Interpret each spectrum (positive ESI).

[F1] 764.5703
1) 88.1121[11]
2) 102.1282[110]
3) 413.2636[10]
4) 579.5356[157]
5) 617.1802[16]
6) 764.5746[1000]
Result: Low-mass fragments fit 102.1282 C6H16N+, 88.1121 C5H14N+. It comes off at 884 s.

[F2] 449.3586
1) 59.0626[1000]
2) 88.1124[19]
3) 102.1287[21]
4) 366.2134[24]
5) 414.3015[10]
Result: Best ion formula, uncertain: C26H50NaO4+. Another ion of the same compound would help confirm this. It comes off at 913 s.

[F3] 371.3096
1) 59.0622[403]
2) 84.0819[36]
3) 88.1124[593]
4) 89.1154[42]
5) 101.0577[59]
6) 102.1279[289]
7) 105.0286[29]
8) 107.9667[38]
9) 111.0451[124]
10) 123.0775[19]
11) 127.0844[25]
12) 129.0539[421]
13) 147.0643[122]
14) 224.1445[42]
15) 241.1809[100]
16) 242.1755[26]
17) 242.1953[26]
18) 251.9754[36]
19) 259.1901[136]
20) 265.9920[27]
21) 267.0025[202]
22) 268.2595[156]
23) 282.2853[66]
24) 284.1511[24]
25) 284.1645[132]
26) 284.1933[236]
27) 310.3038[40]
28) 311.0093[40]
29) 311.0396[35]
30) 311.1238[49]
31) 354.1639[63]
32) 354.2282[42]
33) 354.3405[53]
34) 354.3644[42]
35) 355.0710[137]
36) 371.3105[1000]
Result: Low-mass fragments fit 111.0451 C6H7O2+, 102.1279 C6H16N+, 88.1124 C5H14N+, 84.0819 C5H10N+. It comes off at 916 s.

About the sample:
Sample origin: Homo sapiens
This injection: method: reversed-phase LC-MS, positive mode, QTOF; material: plasma; clinical group: scleroderma with PAH; treatment: rest
Project: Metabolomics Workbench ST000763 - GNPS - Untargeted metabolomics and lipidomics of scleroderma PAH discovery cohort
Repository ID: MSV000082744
